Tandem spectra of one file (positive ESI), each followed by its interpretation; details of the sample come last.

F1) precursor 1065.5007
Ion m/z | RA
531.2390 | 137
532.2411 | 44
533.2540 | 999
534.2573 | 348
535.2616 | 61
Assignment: Tentative composition C66H65N8O6+. Another ion of the same compound would help confirm this. Some main peaks are unassigned, so the spectrum may be mixed. Retention 911 s.

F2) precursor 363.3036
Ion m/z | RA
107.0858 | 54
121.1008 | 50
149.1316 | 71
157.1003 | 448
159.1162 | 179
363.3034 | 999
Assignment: Tentative composition C27H39+. This scan alone may not settle the call. Retention 763 s.
Fragment ions: 363.3034 C27H39+ (precursor); 159.1162 C12H15+; 157.1003 C12H13+; 149.1316 C11H17+; 121.1008 C9H13+; 107.0858 C8H11+
Structure candidates for C27H42O2 [M+H-2H2O]+, most likely first: 0.15 CC(C)=CCCC(C)C1CCC2C3=CC=C4CC(O)CC(O)C4(C)C3CCC21C; 0.05 CC(C)=CCCC(C)C1CCC2C(C=CC3=C(C)C(O)CC(O)C3)=CCCC21C; 0.80 something else

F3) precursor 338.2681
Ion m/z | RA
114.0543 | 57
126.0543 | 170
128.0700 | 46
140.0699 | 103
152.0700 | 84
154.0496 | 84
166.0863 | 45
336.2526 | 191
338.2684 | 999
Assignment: Composition C20H36NO3+; not identified further. Retention 590 s.
Fragment ions: 338.2684 C20H36NO3+ (precursor); 166.0863 C9H12NO2+; 154.0496 C7H8NO3+; 152.0700 C8H10NO2+; 140.0699 C7H10NO2+; 128.0700 C6H10NO2+; 126.0543 C6H8NO2+; 114.0543 C5H8NO2+

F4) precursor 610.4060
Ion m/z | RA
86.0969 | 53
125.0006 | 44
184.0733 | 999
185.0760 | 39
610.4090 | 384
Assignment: Likely the lipid LPC 22:1;O2 or its isomer PC O-22:1;O2 (C30H60NO9P, [M+H]+). Retention 812 s.
Fragment ions: 610.4090 C30H61NO9P+ (precursor); 86.0969 C5H12N+

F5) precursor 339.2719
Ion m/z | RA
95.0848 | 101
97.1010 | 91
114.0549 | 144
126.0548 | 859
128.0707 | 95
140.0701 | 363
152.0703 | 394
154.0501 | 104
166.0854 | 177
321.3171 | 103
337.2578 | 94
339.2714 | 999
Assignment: [M+H]+ of C20H35NO3; a weak lead is CCCCCCCCCCCCCC(=O)c1c(O)c(C)n(C)c1O or something close to it. What was isolated is the M+1 isotope of that ion. Retention 925 s.

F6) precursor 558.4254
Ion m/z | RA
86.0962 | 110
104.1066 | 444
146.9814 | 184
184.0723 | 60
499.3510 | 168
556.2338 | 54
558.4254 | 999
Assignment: C29H62NNaO5P+; most likely C29H62NO5P as [M+Na]+. No structure assigned. Another ion of the same compound would help confirm this. Retention 918 s.
Fragment ions: 558.4254 C29H62NNaO5P+ (precursor); 499.3510 C26H53NaO5P+ loss of C3H9N; 146.9814 C2H5NaO4P+; 104.1066 C5H14NO+; 86.0962 C5H12N+

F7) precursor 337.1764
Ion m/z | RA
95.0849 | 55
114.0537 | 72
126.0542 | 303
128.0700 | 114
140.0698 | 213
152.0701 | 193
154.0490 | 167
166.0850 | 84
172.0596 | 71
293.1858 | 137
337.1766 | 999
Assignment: Composition C20H26NaO3+; not identified further. Another ion of the same compound would help confirm this. Retention 761 s.

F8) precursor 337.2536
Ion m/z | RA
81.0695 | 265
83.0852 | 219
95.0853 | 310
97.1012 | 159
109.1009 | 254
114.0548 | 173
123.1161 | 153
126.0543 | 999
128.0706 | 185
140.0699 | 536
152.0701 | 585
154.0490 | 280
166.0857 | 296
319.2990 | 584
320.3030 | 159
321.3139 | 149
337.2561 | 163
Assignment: By mass alone: 128.0706 C6H10NO2+, 123.1161 C9H15+, 114.0548 C5H8NO2+, 109.1009 C8H13+, 97.1012 C7H13+, 95.0853 C7H11+, 83.0852 C6H11+, 81.0695 C6H9+. Retention 949 s.

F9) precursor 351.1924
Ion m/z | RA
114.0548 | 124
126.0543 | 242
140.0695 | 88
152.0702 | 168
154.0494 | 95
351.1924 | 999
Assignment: Composition C21H28NaO3+; not identified further. Another ion of the same compound would help confirm this. Retention 863 s.

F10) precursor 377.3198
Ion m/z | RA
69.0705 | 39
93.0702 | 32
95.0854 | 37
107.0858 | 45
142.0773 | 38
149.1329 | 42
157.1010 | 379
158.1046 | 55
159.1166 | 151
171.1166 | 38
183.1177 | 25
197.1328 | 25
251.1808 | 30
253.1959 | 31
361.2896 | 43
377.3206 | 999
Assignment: Tentative composition C28H41+. Retention 808 s.
Fragment ions: 377.3206 C28H41+ (precursor); 197.1328 C15H17+; 171.1166 C13H15+; 159.1166 C12H15+; 157.1010 C12H13+; 149.1329 C11H17+; 142.0773 C11H10+•; 107.0858 C8H11+; 95.0854 C7H11+; 93.0702 C7H9+; 69.0705 C5H9+

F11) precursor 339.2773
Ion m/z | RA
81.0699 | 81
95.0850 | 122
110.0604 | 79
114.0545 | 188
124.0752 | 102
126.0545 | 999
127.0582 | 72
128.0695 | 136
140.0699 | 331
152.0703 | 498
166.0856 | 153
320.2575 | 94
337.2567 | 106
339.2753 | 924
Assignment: By mass alone: 126.0545 C6H8NO2+, 124.0752 C7H10NO+, 114.0545 C5H8NO2+, 110.0604 C6H8NO+, 95.0850 C7H11+, 81.0699 C6H9+. Retention 889 s.

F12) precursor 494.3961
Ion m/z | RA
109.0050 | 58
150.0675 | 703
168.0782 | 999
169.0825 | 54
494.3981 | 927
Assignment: Tentative composition C26H57NO5P+. Retention 737 s.
Fragment ions: 494.3981 C26H57NO5P+ (precursor); 168.0782 C5H15NO3P+; 109.0050 C2H6O3P+

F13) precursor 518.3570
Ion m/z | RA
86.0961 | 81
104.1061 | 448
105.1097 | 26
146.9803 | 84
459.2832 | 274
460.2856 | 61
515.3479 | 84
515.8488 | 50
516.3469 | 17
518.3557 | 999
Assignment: Likely the lipid LPC O-17:0 (C25H54NO6P, [M+Na]+). Retention 684 s.
Fragment ions: 518.3557 C25H54NNaO6P+ (precursor); 459.2832 C22H45NaO6P+ loss of C3H9N; 104.1061 C5H14NO+; 86.0961 C5H12N+

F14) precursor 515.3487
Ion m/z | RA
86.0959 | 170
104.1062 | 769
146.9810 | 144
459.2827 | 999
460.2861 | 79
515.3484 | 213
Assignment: By mass alone: 104.1062 C5H14NO+, 86.0959 C5H12N+. Retention 685 s.

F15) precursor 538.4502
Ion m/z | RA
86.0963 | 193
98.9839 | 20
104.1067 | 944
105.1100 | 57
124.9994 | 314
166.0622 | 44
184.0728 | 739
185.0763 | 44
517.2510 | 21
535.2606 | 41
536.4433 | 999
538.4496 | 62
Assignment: Tentative composition C29H63NO5P+. What was isolated is the M+2 isotope of that ion. Retention 915 s.

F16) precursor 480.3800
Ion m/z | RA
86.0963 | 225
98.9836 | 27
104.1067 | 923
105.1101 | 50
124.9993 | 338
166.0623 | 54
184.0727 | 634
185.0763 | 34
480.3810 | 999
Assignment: [M+H]+ of C25H54NO5P; a weak lead is 2-hydroxyicosyl 2-(trimethylazaniumyl)ethyl phosphate, CCCCCCCCCCCCCCCCCCC(O)COP(=O)([O-])OCC[N+](C)(C)C or something close to it. Retention 725 s.
Fragment ions: 480.3810 C25H55NO5P+ (precursor); 166.0623 C5H13NO3P+; 124.9993 C2H6O4P+; 104.1067 C5H14NO+; 86.0963 C5H12N+
Structure candidates, most likely first: 0.38 2-hydroxyicosyl 2-(trimethylazaniumyl)ethyl phosphate, CCCCCCCCCCCCCCCCCCC(O)COP(=O)([O-])OCC[N+](C)(C)C as [M+H]+; 0.06 CCCCCCCCCCCCCCCCOCC(CP(=O)(O)OCC[N+](C)(C)C)OC as [M+H]+; 0.05 CCCCCCCCCCCCCCCCCC(CO)COP(=O)(O)OCC[N+](C)(C)C as [M+H]+; 0.03 CC(C)CCCCCCCCCCCCCCC(CO)COP(=O)(O)OCC[N+](C)(C)C as [M+H]+; 0.03 CCCCCCCCCCCCCCCCCC(COP(=O)([O-])OCC[N+](C)(C)C)OC as [M+H]+ (in silico); 0.45 something else

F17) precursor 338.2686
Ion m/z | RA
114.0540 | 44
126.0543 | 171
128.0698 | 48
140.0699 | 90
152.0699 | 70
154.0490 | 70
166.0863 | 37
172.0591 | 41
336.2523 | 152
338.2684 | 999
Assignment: Likely CCCCCCCCCCCCCC(=O)c1c(O)c(C)n(C)c1O or a close isomer (C20H35NO3, [M+H]+). Retention 661 s.
Fragment ions: 338.2684 C20H36NO3+ (precursor); 166.0863 C9H12NO2+; 154.0490 C7H8NO3+; 152.0699 C8H10NO2+; 140.0699 C7H10NO2+; 128.0698 C6H10NO2+; 126.0543 C6H8NO2+; 114.0540 C5H8NO2+
Structure candidates for C20H35NO3 [M+H]+, most likely first: 0.19 CCCCCCCCCCCCCC(=O)c1c(O)c(C)n(C)c1O; 0.07 CC(C)CCCCCCCCCCC(O)=C1C(=O)C(C)N(C)C1=O (in silico); 0.05 3-(1-hydroxypentadecylidene)-1-methylpyrrolidine-2,4-dione, CCCCCCCCCCCCCCC(O)=C1C(=O)CN(C)C1=O; 0.04 CCC(C)CCCCCCCCCCC(O)=C1C(=O)CN(C)C1=O; 0.65 something else

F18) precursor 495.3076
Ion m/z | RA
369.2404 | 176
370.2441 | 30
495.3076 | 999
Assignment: Tentative composition C29H44NaO5+. Likely class: Steroids and steroid derivatives. Retention 892 s.

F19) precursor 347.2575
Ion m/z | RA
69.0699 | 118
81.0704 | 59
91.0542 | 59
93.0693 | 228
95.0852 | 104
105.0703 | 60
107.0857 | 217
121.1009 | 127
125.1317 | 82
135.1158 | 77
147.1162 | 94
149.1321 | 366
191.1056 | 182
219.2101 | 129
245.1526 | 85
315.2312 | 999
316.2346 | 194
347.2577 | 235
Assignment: C22H35O3+; most likely C22H34O3 as [M+H]+. No structure assigned. Retention 922 s.
Fragment ions: 347.2577 C22H35O3+ (precursor); 315.2312 C21H31O2+ loss of CH4O; 245.1526 C16H21O2+; 219.2101 C16H27+; 191.1056 C12H15O2+; 149.1321 C11H17+; 147.1162 C11H15+; 135.1158 C10H15+; 125.1317 C9H17+; 121.1009 C9H13+; 107.0857 C8H11+; 105.0703 C8H9+; 95.0852 C7H11+; 93.0693 C7H9+; 91.0542 C7H7+; 81.0704 C6H9+; 69.0699 C5H9+
Structure candidates for C22H34O3 [M+H]+, most likely first: 0.37 Volemolide, COC12CCC3(C)C(CCC3C(C)C=CC(C)C(C)C)C1=CC(=O)O2; 0.06 COC(=O)C1=CC(=O)CCC2(C)C1CCC2C(C)C=CC(C)C(C)C; 0.04 Demethylincisterol A5, CC(=CC(C)C1CCC2C3=CC(=O)OC3(O)CCC21C)C(C)C(C)C; 0.53 something else

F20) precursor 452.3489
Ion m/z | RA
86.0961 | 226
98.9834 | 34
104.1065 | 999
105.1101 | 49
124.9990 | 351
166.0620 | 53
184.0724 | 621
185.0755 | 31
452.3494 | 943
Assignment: [M+H]+ of C23H50NO5P; a weak lead is 8-decoxyoctyl 2-(trimethylazaniumyl)ethyl phosphate, CCCCCCCCCCOCCCCCCCCOP(=O)([O-])OCC[N+](C)(C)C or something close to it. Retention 597 s.
Fragment ions: 452.3494 C23H51NO5P+ (precursor); 166.0620 C5H13NO3P+; 124.9990 C2H6O4P+; 104.1065 C5H14NO+; 86.0961 C5H12N+

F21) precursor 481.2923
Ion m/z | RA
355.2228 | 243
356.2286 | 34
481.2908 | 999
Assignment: C28H42NaO5+; most likely C28H42O5 as [M+Na]+. No structure assigned. Retention 847 s.
Fragment ions: 481.2908 C28H42NaO5+ (precursor); 355.2228 C21H32NaO3+
Structure candidates for C28H42O5 [M+Na]+, most likely first: 0.30 Chaxine B, CC(C)C(C)C=CC(C)C1CCC2C(=CC(=O)OC3(C)CCC(O)CC3=O)C(=O)CCC21C; 0.03 CC(C)C(C)C=CC(C)C1CCC2C(=CC(=O)OC3CCC(C)(O)C(=O)C3)C(=O)CCC21C; 0.67 something else

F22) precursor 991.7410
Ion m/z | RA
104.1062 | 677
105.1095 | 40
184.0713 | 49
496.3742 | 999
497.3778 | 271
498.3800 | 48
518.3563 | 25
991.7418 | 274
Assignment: Tentative composition C50H109N2O12P2+. Retention 685 s.
Fragment ions: 991.7418 C50H109N2O12P2+ (precursor); 496.3742 C25H55NO6P+; 104.1062 C5H14NO+

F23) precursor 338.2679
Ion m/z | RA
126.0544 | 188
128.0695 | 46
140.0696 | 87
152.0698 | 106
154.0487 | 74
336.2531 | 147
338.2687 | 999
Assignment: Likely CCCCCCCCCCCCCC(=O)c1c(O)c(C)n(C)c1O or a close isomer (C20H35NO3, [M+H]+). Retention 556 s.
Fragment ions: 338.2687 C20H36NO3+ (precursor); 154.0487 C7H8NO3+; 152.0698 C8H10NO2+; 140.0696 C7H10NO2+; 128.0695 C6H10NO2+; 126.0544 C6H8NO2+
Structure candidates for C20H35NO3 [M+H]+, most likely first: 0.19 CCCCCCCCCCCCCC(=O)c1c(O)c(C)n(C)c1O; 0.07 CC(C)CCCCCCCCCCC(O)=C1C(=O)C(C)N(C)C1=O (in silico); 0.05 3-(1-hydroxypentadecylidene)-1-methylpyrrolidine-2,4-dione, CCCCCCCCCCCCCCC(O)=C1C(=O)CN(C)C1=O; 0.04 CCC(C)CCCCCCCCCCC(O)=C1C(=O)CN(C)C1=O; 0.65 something else

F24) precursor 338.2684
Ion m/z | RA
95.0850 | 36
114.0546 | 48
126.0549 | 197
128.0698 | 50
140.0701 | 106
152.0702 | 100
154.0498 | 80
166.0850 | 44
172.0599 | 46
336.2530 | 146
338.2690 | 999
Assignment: Likely CCCCCCCCCCCCCC(=O)c1c(O)c(C)n(C)c1O or a close isomer (C20H35NO3, [M+H]+). Retention 694 s.
Fragment ions: 338.2690 C20H36NO3+ (precursor); 166.0850 C9H12NO2+; 154.0498 C7H8NO3+; 152.0702 C8H10NO2+; 140.0701 C7H10NO2+; 128.0698 C6H10NO2+; 126.0549 C6H8NO2+; 114.0546 C5H8NO2+; 95.0850 C7H11+
Structure candidates for C20H35NO3 [M+H]+, most likely first: 0.19 CCCCCCCCCCCCCC(=O)c1c(O)c(C)n(C)c1O; 0.07 CC(C)CCCCCCCCCCC(O)=C1C(=O)C(C)N(C)C1=O (in silico); 0.05 3-(1-hydroxypentadecylidene)-1-methylpyrrolidine-2,4-dione, CCCCCCCCCCCCCCC(O)=C1C(=O)CN(C)C1=O; 0.04 CCC(C)CCCCCCCCCCC(O)=C1C(=O)CN(C)C1=O; 0.65 something else

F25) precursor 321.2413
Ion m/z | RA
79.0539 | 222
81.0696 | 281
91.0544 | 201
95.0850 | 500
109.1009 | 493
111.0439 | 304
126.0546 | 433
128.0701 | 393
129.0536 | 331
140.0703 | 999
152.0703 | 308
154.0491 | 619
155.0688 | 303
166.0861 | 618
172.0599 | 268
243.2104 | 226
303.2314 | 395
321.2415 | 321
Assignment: Tentative composition C20H33O3+. Another ion of the same compound would help confirm this. Retention 781 s.

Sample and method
Source: Dictyonella (sponge)
Method: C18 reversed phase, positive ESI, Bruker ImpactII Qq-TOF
Setting: Solomon Islands
Extract: dichloromethane-methanol (1:1)
Material: frozen sponge tissue
Title: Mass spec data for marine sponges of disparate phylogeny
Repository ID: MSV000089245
